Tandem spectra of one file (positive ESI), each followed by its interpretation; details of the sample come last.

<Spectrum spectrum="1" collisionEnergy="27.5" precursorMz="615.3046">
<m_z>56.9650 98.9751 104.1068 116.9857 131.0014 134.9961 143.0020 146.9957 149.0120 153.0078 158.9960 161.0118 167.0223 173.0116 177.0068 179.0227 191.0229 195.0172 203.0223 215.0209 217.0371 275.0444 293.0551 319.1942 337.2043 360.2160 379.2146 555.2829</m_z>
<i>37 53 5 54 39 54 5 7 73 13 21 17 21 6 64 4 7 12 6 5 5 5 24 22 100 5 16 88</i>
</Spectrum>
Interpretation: Losses from the precursor: C2H4O2 to 555.2829. By mass alone: 104.1068 C5H14NO+. Formula: undetermined. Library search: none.

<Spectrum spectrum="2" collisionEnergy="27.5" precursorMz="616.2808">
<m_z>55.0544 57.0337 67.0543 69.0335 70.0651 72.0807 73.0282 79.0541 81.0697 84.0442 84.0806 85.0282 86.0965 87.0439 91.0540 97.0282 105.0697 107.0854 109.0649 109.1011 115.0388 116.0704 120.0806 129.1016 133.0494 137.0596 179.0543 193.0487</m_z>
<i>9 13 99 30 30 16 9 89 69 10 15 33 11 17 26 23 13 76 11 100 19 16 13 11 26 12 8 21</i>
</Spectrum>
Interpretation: Candidate ion formulas, none certain: C25H46NO16+ (score 0.83, explains 100%). Under C25H46NO16+: peaks explained: 109.1011 C8H13+, 79.0541 C6H7+, 67.0543 C5H7+. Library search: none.

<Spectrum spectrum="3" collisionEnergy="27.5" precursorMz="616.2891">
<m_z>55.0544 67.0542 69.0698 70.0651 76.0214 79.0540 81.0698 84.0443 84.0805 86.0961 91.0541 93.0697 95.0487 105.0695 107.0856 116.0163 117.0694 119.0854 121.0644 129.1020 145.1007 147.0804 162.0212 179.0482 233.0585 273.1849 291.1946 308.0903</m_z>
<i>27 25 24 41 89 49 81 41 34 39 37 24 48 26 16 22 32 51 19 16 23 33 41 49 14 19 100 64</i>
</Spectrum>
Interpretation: By mass alone: 119.0854 C9H11+, 95.0487 C6H7O+, 81.0698 C6H9+, 79.0540 C6H7+, 70.0651 C4H8N+. Formula: undetermined. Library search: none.

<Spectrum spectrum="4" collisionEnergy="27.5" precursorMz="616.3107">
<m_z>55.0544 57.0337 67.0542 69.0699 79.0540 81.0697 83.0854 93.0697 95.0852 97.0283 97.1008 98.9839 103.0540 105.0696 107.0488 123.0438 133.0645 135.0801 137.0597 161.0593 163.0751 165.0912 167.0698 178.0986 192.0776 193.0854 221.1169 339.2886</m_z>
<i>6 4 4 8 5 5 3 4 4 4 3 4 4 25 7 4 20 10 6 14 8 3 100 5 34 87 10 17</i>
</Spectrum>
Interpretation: Best ion formula, uncertain: C33H46NO10+. This spectrum alone may not be enough to confirm it.

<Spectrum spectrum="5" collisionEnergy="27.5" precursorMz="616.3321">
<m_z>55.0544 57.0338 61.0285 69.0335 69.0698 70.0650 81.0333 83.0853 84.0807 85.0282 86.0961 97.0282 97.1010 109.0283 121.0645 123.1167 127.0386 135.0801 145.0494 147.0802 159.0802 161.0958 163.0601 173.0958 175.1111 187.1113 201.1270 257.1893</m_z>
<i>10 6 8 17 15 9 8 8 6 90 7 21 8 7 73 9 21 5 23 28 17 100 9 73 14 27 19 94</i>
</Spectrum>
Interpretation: Best ion formula, uncertain: C30H50NO12+.

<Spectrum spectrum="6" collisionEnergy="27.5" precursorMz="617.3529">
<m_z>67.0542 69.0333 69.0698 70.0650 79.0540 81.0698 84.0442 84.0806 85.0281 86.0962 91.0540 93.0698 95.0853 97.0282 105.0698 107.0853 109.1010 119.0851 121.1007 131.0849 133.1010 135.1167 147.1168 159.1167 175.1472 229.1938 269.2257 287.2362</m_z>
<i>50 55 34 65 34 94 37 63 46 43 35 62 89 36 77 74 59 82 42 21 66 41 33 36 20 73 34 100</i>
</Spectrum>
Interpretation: By mass alone: 119.0851 C9H11+, 107.0853 C8H11+, 105.0698 C8H9+, 95.0853 C7H11+, 81.0698 C6H9+. Formula: undetermined. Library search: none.

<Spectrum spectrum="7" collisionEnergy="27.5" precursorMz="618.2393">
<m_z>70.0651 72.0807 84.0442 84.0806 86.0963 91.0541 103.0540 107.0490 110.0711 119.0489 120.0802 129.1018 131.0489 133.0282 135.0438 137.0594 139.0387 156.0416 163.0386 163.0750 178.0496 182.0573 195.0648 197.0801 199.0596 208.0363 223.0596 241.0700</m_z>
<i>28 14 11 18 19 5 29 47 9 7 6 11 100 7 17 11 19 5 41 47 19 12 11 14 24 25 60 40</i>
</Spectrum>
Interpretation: Candidate ion formulas, none certain: C27H40NO15+ (score 0.90, explains 100%). Under C27H40NO15+: peaks explained: 241.0700 C11H13O6+, 223.0596 C11H11O5+, 163.0750 C10H11O2+, 163.0386 C9H7O3+, 131.0489 C9H7O+, 107.0490 C7H7O+. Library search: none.

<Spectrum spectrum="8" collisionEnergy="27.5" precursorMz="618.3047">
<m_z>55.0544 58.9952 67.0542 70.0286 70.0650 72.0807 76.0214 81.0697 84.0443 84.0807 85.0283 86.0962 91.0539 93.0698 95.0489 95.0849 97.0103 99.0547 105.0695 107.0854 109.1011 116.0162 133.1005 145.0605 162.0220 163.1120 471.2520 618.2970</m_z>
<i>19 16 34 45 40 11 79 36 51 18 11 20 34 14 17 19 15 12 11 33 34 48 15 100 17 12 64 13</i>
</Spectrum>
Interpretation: By mass alone: 145.0605 C5H9N2O3+, 84.0443 C4H6NO+, 81.0697 C6H9+, 70.0650 C4H8N+, 70.0286 C3H4NO+. Candidate ion formulas, none certain: C28H48N3O10S+ (score 0.42, explains 100%). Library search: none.

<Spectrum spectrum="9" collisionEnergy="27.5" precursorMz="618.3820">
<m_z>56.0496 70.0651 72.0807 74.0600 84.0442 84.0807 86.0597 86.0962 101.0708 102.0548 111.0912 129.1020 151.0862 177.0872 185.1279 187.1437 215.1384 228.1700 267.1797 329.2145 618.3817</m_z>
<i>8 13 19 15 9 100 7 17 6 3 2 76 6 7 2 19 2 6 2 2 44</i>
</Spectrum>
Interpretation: By mass alone: 129.1020 C6H13N2O+, 86.0962 C5H12N+, 84.0807 C5H10N+, 74.0600 C3H8NO+, 72.0807 C4H10N+. Candidate ion formulas, none certain: C27H52N7O9+ (score 0.23, explains 100%). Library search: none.

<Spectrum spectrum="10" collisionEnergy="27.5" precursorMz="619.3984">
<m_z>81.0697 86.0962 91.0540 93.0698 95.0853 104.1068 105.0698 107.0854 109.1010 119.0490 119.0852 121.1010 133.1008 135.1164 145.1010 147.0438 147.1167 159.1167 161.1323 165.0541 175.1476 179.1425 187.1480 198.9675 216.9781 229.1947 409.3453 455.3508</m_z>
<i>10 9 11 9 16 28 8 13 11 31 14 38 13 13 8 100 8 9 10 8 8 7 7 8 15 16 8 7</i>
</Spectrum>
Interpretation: Peaks explained: 229.1947 C17H25+, 147.0438 C9H7O2+, 121.1010 C9H13+, 119.0852 C9H11+, 119.0490 C8H7O+, 95.0853 C7H11+. Tentatively 3-O-cis-Coumaroylmaslinic acid, CC1(C)CCC2(C(=O)O)CCC3(C)C(=CCC4C5(C)CC(O)C(OC(=O)C=Cc6ccc(O)cc6)C(C)(C)C5CCC43C)C2C1 or a related isomer (C39H54O6, [M+H]+). Likely class: Prenol lipids.
Possible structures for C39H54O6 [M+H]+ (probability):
- 3-O-cis-Coumaroylmaslinic acid, CC1(C)CCC2(C(=O)O)CCC3(C)C(=CCC4C5(C)CC(O)C(OC(=O)C=Cc6ccc(O)cc6)C(C)(C)C5CCC43C)C2C1 (12%)
- CC1CCC2(C(=O)O)CCC3(C)C(=CCC4C5(C)CC(O)C(OC(=O)C=Cc6ccc(O)cc6)C(C)(C)C5CCC43C)C2C1C (7%)
- coumaroylhederagenin, CC1(C)CCC2(C(=O)O)CCC3(C)C(=CCC4C5(C)CCC(O)C(C)(COC(=O)C=Cc6ccc(O)cc6)C5CCC43C)C2C1 (3%)
- other (78%)

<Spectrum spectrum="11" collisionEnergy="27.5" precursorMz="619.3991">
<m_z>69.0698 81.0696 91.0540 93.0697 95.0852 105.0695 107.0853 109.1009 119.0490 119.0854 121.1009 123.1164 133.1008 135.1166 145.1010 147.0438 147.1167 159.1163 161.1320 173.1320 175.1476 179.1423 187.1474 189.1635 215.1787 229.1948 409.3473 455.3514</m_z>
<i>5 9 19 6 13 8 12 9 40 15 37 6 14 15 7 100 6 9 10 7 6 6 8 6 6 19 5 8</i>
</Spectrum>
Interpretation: Tentatively 3-O-cis-Coumaroylmaslinic acid, CC1(C)CCC2(C(=O)O)CCC3(C)C(=CCC4C5(C)CC(O)C(OC(=O)C=Cc6ccc(O)cc6)C(C)(C)C5CCC43C)C2C1 or a related isomer (C39H54O6, [M+H]+). Likely class: Prenol lipids.
Possible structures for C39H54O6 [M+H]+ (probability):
- 3-O-cis-Coumaroylmaslinic acid, CC1(C)CCC2(C(=O)O)CCC3(C)C(=CCC4C5(C)CC(O)C(OC(=O)C=Cc6ccc(O)cc6)C(C)(C)C5CCC43C)C2C1 (12%)
- CC1CCC2(C(=O)O)CCC3(C)C(=CCC4C5(C)CC(O)C(OC(=O)C=Cc6ccc(O)cc6)C(C)(C)C5CCC43C)C2C1C (7%)
- coumaroylhederagenin, CC1(C)CCC2(C(=O)O)CCC3(C)C(=CCC4C5(C)CCC(O)C(C)(COC(=O)C=Cc6ccc(O)cc6)C5CCC43C)C2C1 (3%)
- other (78%)

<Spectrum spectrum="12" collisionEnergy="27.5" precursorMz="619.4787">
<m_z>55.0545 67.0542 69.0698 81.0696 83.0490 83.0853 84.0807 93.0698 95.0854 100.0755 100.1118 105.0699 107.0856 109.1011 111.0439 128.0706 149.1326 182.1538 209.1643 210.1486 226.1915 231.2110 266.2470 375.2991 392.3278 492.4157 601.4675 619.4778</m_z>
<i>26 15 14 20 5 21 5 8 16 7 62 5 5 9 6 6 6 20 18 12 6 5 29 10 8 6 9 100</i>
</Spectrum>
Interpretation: Losses from the precursor: H2O to 601.4675. By mass alone: 100.1118 C6H14N+, 95.0854 C7H11+, 83.0853 C6H11+, 81.0696 C6H9+, 55.0545 C4H7+. Candidate ion formulas, none certain: C35H63N4O5+ (score 0.72, explains 100%). Top candidate: [M+H]+ of C35H62N4O5. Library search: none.

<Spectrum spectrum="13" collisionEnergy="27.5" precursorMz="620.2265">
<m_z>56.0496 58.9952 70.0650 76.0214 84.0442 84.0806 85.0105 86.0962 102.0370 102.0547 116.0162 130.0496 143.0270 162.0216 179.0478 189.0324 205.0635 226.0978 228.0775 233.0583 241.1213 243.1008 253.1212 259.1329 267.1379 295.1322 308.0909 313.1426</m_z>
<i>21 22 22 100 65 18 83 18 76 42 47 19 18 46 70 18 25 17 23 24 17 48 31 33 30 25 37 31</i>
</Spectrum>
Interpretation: By mass alone: 130.0496 C5H8NO3+, 102.0547 C4H8NO2+, 84.0442 C4H6NO+, 70.0650 C4H8N+, 56.0496 C3H6N+. Candidate ion formulas, none certain: C29H38N3O10S+ (score 0.13, explains 100%). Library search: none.

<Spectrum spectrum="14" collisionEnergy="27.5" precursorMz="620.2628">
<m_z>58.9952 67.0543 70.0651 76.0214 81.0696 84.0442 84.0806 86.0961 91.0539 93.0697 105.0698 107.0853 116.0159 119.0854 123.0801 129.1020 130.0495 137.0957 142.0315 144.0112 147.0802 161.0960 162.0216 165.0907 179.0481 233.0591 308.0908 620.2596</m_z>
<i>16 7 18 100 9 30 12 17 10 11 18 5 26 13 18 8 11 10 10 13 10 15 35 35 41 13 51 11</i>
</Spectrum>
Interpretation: Best ion formula, uncertain: C30H42N3O9S+.

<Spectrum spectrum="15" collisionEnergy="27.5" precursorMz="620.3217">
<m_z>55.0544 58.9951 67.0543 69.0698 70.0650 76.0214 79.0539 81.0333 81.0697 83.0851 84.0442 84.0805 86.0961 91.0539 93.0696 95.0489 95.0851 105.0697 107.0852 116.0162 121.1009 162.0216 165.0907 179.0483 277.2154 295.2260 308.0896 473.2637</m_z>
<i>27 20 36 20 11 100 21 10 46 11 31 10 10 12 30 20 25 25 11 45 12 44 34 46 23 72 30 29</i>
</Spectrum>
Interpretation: By mass alone: 93.0696 C7H9+, 84.0442 C4H6NO+, 81.0697 C6H9+, 67.0543 C5H7+, 55.0544 C4H7+. Formula: undetermined. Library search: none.

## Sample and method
Organism listed for the study: Manihot esculenta
Instrument: Q Exactive
Dataset: Reference metabolome of Manihot esculenta, several tissues, redundant spectra removed
